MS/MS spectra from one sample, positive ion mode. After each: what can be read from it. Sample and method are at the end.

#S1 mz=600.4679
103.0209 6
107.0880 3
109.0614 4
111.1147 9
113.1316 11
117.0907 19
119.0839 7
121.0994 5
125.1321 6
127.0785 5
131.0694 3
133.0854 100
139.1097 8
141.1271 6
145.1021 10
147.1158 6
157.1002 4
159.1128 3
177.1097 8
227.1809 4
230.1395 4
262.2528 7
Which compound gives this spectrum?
Tentatively Polidocanol, CCCCCCCCCCCCOCCOCCOCCOCCOCCOCCOCCOCCOCCO or a related isomer (C30H62O10, [M+NH4]+). Eluted at 13.2 min.
Annotated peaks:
157.1002 C12H13+
147.1158 C11H15+
141.1271 C9H17O+
125.1321 C9H17+
117.0907 C6H13O2+
113.1316 C8H17+
Structure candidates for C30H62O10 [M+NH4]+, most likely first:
Polidocanol, CCCCCCCCCCCCOCCOCCOCCOCCOCCOCCOCCOCCOCCO 0.62
CCCCCCCCCCCCC(O)COCCOCCOCCOCCOCCOCCOCCOCCO 0.04
other 0.34

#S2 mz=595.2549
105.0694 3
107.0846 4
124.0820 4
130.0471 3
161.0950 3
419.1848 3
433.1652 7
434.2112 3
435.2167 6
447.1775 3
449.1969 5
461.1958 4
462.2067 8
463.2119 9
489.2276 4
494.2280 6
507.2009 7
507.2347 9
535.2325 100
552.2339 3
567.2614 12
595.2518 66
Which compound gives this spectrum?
Losses from the precursor: C2H4O2 to 535.2325. Candidate ion formulas, none certain: C30H43O10S+ 0.12. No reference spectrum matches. Eluted at 13.3 min.

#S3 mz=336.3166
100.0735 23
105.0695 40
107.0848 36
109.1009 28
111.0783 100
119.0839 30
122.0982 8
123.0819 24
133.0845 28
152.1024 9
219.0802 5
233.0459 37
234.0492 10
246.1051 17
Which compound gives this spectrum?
Small ions: 109.1009 C8H13+, 107.0848 C8H11+, 105.0695 C8H9+. Formula: undetermined. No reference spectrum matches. Eluted at 13.3 min.

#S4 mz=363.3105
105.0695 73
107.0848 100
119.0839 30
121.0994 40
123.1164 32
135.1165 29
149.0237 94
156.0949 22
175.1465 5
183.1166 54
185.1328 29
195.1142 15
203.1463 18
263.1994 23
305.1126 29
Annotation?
Small ions: 135.1165 C10H15+, 123.1164 C9H15+, 107.0848 C8H11+, 105.0695 C8H9+. Formula: undetermined. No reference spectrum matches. Eluted at 13.4 min.

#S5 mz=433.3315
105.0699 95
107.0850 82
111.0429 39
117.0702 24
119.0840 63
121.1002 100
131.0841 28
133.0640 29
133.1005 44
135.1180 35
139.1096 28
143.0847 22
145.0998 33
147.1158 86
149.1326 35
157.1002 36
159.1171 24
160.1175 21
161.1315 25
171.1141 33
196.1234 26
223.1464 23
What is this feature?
Small ions: 161.1315 C12H17+, 157.1002 C12H13+, 147.1158 C11H15+, 143.0847 C11H11+, 107.0850 C8H11+, 105.0699 C8H9+. Candidate ion formulas, none certain: C27H45O4+ 0.16. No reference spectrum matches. Eluted at 13.4 min.

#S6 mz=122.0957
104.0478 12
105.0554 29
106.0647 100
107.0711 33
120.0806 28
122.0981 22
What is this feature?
Tentatively N,N-Dimethylaniline, CN(C)c1ccccc1 (C8H11N, [M+H]+). Eluted at 13.4 min.

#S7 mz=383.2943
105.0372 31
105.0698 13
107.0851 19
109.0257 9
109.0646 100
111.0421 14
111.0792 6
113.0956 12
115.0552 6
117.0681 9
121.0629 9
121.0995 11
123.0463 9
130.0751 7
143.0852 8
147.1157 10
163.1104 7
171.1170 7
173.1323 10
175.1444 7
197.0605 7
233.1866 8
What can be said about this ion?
Small ions: 147.1157 C11H15+, 143.0852 C11H11+, 113.0956 C7H13O+, 109.0646 C7H9O+, 107.0851 C8H11+, 105.0698 C8H9+. Formula: undetermined. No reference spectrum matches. Eluted at 13.4 min.

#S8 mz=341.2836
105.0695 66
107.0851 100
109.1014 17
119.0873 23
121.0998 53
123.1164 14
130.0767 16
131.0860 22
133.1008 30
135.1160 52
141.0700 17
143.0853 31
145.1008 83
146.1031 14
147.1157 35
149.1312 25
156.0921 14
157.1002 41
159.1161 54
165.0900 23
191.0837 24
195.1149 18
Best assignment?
Ion formula probably C24H37O+. Eluted at 13.5 min.
Annotated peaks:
159.1161 C12H15+
157.1002 C12H13+
156.0921 C12H12+•
149.1312 C11H17+
147.1157 C11H15+
145.1008 C11H13+
143.0853 C11H11+
141.0700 C11H9+
135.1160 C10H15+
130.0767 C10H10+•
123.1164 C9H15+
109.1014 C8H13+
107.0851 C8H11+
105.0695 C8H9+

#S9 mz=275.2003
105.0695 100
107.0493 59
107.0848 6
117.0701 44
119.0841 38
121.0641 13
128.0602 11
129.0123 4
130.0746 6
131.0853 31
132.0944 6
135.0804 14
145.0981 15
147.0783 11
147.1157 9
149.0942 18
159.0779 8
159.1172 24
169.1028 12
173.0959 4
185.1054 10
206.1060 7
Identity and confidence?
Small ions: 147.1157 C11H15+, 135.0804 C9H11O+, 131.0853 C10H11+, 121.0641 C8H9O+, 107.0848 C8H11+, 105.0695 C8H9+. Formula: undetermined. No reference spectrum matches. Eluted at 13.5 min.

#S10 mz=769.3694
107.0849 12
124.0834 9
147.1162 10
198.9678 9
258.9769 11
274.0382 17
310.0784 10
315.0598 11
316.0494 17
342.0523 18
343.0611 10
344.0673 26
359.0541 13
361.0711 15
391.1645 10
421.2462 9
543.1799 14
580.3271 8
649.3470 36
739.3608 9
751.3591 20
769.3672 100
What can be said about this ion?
Losses from the precursor: H2O to 751.3591. Small ions: 147.1162 C11H15+, 107.0849 C8H11+. Formula: undetermined. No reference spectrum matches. Eluted at 13.5 min.

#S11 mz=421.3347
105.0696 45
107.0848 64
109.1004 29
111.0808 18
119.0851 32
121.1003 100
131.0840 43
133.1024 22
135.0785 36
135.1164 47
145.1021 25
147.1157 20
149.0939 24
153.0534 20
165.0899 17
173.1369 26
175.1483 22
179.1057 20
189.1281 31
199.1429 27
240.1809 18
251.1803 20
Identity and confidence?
Small ions: 147.1157 C11H15+, 135.1164 C10H15+, 119.0851 C9H11+, 109.1004 C8H13+, 107.0848 C8H11+, 105.0696 C8H9+. Formula: undetermined. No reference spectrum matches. Eluted at 13.5 min.

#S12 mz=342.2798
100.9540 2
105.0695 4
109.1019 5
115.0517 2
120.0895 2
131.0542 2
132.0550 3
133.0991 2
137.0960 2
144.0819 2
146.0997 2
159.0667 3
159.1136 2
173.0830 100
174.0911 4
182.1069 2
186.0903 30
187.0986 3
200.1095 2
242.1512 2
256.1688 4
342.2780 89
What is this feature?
Tentatively Dihydroevocarpine, CCCCCCCCCCCCCc1cc(=O)c2ccccc2n1C or a related isomer (C23H35NO, [M+H]+). Eluted at 13.6 min.
Annotated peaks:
342.2780 C23H36NO+ precursor
256.1688 C17H22NO+ (C6H14 lost)
186.0903 C12H12NO+
174.0911 C11H12NO+
173.0830 C11H11NO+•
105.0695 C8H9+
Structure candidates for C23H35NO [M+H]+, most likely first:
Dihydroevocarpine, CCCCCCCCCCCCCc1cc(=O)c2ccccc2n1C 0.61
other 0.39

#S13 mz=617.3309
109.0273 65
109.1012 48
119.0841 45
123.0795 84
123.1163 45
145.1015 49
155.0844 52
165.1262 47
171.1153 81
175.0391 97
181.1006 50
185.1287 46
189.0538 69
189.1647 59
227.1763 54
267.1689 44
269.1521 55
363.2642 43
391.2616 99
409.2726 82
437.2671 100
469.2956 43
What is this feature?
Ion formula probably C34H49O10+. Eluted at 13.6 min.
Annotated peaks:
437.2671 C28H37O4+
409.2726 C27H37O3+
391.2616 C27H35O2+
269.1521 C18H21O2+
189.0538 C11H9O3+
181.1006 C14H13+
175.0391 C10H7O3+
171.1153 C13H15+
165.1262 C11H17O+
155.0844 C12H11+
123.1163 C9H15+
123.0795 C8H11O+
119.0841 C9H11+
109.1012 C8H13+
109.0273 C6H5O2+

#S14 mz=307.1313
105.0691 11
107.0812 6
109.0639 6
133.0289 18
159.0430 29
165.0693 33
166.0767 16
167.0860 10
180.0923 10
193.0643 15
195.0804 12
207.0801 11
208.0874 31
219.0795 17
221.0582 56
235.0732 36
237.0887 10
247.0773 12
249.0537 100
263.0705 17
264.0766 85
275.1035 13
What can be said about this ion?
Likely calcium adduct ion: CaC14H23N2O3+. Eluted at 13.6 min.

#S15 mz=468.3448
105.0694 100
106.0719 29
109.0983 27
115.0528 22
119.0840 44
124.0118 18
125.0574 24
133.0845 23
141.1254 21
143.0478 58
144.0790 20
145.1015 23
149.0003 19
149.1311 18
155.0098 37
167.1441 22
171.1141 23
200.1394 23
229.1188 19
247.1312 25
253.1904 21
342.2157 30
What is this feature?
Small ions: 149.1311 C11H17+, 105.0694 C8H9+. Formula: undetermined. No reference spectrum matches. Eluted at 13.7 min.

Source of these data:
Source: Oldenlandia diffusa
Instrument: 6545 Q-TOF LC/MS
Study design: Herbal medicine extract of Oldenlandia diffusa (BHSSC) was prepared with 50% ethanol and profiled by LC-Q-TOF in positive ion mode. Five replicate data-dependent acquisition runs are provided with no comparison groups.
Preparation in this study: 50% ethanol extract; LC-Q-TOF (Agilent 6545), positive ion mode, data-dependent acquisition.
Extract: 50% ethanol
Material: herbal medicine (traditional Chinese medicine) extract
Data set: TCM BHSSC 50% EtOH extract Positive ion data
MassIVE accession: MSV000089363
